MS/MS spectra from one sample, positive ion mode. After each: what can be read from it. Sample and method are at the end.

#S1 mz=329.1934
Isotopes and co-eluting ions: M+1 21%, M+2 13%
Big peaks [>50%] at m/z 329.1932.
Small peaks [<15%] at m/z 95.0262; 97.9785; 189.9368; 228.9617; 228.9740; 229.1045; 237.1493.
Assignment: Ion formula probably C15H30NaO6+. A better scan would help confirm this. Retention time: 1.7 min. Energy setting: 23.

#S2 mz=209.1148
Big peaks [>50%] at m/z 209.1161 [precursor].
Mid-size peaks [15-50%] at m/z 135.0804 [C9H11O+ loss of CH7NaO2].
Small peaks [<15%] at m/z 80.9479; 82.9449; 91.8857; 149.0960 [C10H13O+ loss of H5NaO2]; 173.1322; 191.1060; 191.1427; 203.0856.
Assignment: Ion formula probably C10H18NaO3+. This spectrum alone may not be enough to confirm it. The spectrum may be mixed. Retention time: 1.8 min. Energy setting: 23.

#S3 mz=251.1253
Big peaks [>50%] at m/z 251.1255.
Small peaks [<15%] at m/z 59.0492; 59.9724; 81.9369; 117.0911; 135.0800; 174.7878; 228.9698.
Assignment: Ion formula probably C12H20NaO4+. This spectrum alone may not be enough to confirm it. The spectrum may be mixed. Retention time: 1.8 min. Energy setting: 23.

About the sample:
Species: Homo sapiens
Acquired on: Thermo Orbitrap Exploris 240
Preparation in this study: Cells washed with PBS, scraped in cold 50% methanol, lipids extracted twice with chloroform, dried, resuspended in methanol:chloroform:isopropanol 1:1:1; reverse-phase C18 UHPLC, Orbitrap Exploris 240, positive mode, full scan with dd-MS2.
Treatment: HCMV infection (TB40/E-GFP)
Strain: HFF-hTERT fibroblasts
Material: cultured fibroblast cells
Time: 48 hours post infection
Project: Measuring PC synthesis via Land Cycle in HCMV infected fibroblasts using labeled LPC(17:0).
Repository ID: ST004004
